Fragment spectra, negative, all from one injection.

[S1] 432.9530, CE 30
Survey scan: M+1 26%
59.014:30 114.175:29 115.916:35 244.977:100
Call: Likely inorganic or metal-containing ion. A better scan would help confirm this. Retention time: 25.1 min.

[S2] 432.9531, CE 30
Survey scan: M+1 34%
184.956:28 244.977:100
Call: Likely inorganic or metal-containing ion. A better scan would help confirm this. Retention time: 25.2 min.

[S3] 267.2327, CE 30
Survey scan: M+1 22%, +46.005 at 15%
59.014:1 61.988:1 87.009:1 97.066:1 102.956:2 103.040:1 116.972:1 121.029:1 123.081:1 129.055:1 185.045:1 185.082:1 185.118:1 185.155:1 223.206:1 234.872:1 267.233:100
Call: Best ion formula, uncertain: C17H31O2-. Retention time: 25.2 min.

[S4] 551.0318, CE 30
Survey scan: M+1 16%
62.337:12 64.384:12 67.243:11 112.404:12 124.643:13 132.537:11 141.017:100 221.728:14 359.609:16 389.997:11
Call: Likely salt cluster ion: C14H21O14Na6-. A better scan would help confirm this. Retention time: 25.2 min.

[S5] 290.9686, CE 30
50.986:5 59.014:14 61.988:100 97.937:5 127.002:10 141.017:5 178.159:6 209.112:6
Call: Tentative formulas, best first: C8H5Cl2N4O4- (score 0.46, explains 59%). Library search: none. Retention time: 25.2 min.

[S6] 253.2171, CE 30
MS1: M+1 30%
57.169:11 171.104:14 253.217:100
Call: Best ion formula, uncertain: C16H29O2-. A better scan would help confirm this. Retention time: 25.2 min.

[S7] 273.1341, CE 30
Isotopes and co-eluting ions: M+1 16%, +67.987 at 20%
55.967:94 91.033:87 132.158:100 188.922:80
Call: Best ion formula, uncertain: C13H21O6-. A better scan would help confirm this. Some main peaks are unassigned, so the spectrum may be mixed. Retention time: 25.1 min.

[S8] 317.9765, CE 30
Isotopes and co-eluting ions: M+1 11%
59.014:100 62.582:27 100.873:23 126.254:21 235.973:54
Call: Likely salt cluster ion: C6H11NO8PNaK-. A better scan would help confirm this. Retention time: 25.2 min.

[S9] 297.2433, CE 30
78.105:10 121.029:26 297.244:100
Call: Composition C18H33O3-; not identified further. A better scan would help confirm this. The spectrum may be mixed. Retention time: 25.2 min.

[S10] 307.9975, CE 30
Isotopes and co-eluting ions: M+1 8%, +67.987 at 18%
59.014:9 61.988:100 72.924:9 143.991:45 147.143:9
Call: Likely salt cluster ion: C6H9NO9Na3-. Retention time: 25.2 min.

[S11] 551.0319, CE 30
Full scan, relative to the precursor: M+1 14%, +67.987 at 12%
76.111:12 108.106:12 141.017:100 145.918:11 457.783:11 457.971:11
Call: Likely salt cluster ion: C14H21O14Na6-. A better scan would help confirm this. Retention time: 25.1 min.

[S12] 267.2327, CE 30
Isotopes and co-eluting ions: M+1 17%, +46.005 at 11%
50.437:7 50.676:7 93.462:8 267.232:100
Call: Best ion formula, uncertain: C17H31O2-. A better scan would help confirm this. Retention time: 25.1 min.

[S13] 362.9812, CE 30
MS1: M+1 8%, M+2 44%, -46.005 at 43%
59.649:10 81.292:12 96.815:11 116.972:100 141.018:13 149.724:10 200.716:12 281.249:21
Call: Likely salt cluster ion: C8H12O8ClNa4-. Retention time: 25.2 min.

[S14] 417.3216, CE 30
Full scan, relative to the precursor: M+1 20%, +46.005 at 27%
59.014:100[C2H3O2-] 68.410:12 74.593:13 98.224:14 219.723:14
Call: Composition C23H45O6-; not identified further. A better scan would help confirm this. Retention time: 25.2 min.

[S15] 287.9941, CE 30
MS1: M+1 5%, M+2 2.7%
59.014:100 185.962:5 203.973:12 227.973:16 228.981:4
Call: Neutral losses: C2H4O2 to 227.973. No confident formula. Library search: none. Retention time: 25.1 min.

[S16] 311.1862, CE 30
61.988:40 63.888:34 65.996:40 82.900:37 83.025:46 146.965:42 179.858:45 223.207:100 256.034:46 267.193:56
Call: Composition C17H27O5-; not identified further. A better scan would help confirm this. The spectrum may be mixed. Retention time: 25.2 min.

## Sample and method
Organism or sample type: Caenorhabditis elegans
Acquired on: Thermo Orbitrap ID-X Tribrid
Sample: genotype: osm-8(dr170) mutant; method: negative mode lipidomics, C18; material: whole worms (day 1 adults); medium: NGM plates with OP50, 51 mM NaCl; time: day 1 adult; chromatography: Reversed phase; Thermo Accucore Vanquish C18+ UHPLC (100 x 2.1mm, 1.5um)
Project: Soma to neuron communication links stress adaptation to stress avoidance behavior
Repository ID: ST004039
